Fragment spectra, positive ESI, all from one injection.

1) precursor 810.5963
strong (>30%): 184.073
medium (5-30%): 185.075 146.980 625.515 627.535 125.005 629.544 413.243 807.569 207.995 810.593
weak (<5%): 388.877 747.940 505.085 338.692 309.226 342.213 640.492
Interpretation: Ion C46H85NO8P+, likely [M+H]+ of C46H84NO8P; structure open. Likely class: Glycerophospholipids. Eluted at 11.4 min.
Peak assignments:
  184.073 C5H15NO4P+
  627.535 C41H71O4+
  640.492 C33H71NO8P+
  810.593 C46H85NO8P+ (precursor)

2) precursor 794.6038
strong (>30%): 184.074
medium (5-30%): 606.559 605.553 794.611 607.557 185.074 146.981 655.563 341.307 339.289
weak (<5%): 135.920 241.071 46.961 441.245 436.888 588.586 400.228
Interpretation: Ion C46H85NO7P+, likely [M+H]+ of C46H84NO7P; structure open. Likely class: Glycerophospholipids. Eluted at 12.0 min.
Peak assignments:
  339.289 C21H39O3+
  655.563 C43H75O4+
  794.611 C46H85NO7P+ (precursor)

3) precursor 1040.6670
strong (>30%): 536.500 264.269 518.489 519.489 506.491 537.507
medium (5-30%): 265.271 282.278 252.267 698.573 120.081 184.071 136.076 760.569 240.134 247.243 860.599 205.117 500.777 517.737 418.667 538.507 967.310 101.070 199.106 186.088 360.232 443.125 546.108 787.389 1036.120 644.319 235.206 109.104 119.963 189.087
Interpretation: Ion formula probably C52H98NO19+. Eluted at 12.0 min.
Chance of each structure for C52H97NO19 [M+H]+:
  iGb3Cer t18:0/16:1, CCCCCCC=CCCCCCCCC(=O)NC(COC1OC(CO)C(OC2OC(CO)C(O)C(OC3OC(CO)C(O)C(O)C3O)C2O)C(O)C1O)C(O)C(O)CCCCCCCCCCCCCC: 0.17
  Gb3Cer t18:0/16:1, CCCCCCCCCC=CCCCCC(=O)NC(COC1OC(CO)C(OC2OC(CO)C(OC3OC(CO)C(O)C(O)C3O)C(O)C2O)C(O)C1O)C(O)C(O)CCCCCCCCCCCCCC: 0.13
  something else: 0.70
Peak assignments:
  136.076 C8H10NO+
  235.206 C16H27O+
  247.243 C18H31+
  252.267 C17H34N+
  264.269 C18H34N+
  282.278 C18H36NO+
  360.232 C25H30NO+
  506.491 C33H64NO2+
  518.489 C34H64NO2+
  519.489 C38H63+
  787.389 C35H63O19+

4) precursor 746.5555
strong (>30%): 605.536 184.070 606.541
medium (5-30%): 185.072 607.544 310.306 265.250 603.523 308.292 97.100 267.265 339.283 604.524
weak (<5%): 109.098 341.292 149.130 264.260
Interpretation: Losses from the precursor: C2H8NO4P to 605.536. Small ions: 97.100 C7H13+. Eluted at 12.3 min.

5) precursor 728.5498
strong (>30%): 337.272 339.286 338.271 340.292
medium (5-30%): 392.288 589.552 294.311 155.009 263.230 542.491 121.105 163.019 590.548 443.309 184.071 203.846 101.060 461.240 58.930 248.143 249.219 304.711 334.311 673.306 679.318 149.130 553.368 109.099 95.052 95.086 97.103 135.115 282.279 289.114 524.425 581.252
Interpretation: Small ions: 101.060 C5H9O2+, 95.086 C7H11+. Eluted at 12.4 min.

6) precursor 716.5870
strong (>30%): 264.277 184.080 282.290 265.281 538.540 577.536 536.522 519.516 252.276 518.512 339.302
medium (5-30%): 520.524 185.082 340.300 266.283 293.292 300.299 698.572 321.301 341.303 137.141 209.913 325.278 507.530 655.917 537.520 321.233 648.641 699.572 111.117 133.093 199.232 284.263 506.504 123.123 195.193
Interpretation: Losses from the precursor: H2O to 698.572, C6H12O6 to 536.522. Small ions: 111.117 C8H15+. Eluted at 12.6 min.

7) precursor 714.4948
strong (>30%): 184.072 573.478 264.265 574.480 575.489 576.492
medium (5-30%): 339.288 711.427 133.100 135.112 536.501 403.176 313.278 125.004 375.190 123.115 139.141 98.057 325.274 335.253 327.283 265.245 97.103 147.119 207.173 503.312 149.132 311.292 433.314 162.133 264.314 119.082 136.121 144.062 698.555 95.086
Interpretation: Losses from the precursor: C2H8NO4P to 573.478. Small ions: 149.132 C11H17+, 95.086 C7H11+. Eluted at 13.0 min.

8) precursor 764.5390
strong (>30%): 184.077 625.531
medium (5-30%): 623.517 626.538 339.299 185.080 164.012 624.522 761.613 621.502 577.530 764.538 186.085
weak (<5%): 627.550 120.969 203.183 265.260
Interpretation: Ion formula probably C40H79NO10P+. Eluted at 13.2 min.

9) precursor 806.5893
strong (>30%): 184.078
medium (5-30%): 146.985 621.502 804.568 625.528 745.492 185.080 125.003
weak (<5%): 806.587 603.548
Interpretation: Ion formula probably C43H85NO10P+. A better scan would help confirm this. Some main peaks are unassigned, so the spectrum may be mixed. Eluted at 13.2 min.

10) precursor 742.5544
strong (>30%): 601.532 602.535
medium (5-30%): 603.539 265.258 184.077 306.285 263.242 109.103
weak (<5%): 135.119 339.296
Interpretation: Ion formula probably C49H76NO2S+. A better scan would help confirm this. Eluted at 13.4 min.
Peak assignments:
  184.077 C9H14NOS+

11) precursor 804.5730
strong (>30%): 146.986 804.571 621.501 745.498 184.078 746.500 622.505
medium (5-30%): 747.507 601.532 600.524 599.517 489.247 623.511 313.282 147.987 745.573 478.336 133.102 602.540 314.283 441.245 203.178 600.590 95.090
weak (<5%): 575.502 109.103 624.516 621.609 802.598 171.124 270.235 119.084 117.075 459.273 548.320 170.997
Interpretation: Losses from the precursor: C3H9N to 745.498. Small ions: 133.102 C10H13+. Eluted at 13.5 min.

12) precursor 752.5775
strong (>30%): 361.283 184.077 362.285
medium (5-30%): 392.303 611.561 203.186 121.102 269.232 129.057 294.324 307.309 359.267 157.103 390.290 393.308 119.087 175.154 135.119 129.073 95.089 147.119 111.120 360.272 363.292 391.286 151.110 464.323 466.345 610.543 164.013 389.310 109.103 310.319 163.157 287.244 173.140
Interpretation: Losses from the precursor: C2H8NO4P to 611.561. Eluted at 13.7 min.

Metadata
Organism or sample type: Homo sapiens
Mass spectrometer: maXis
This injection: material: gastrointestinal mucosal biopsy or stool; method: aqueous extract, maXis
Project: Human dataset
Keywords: Human, Gastrointestinal tract
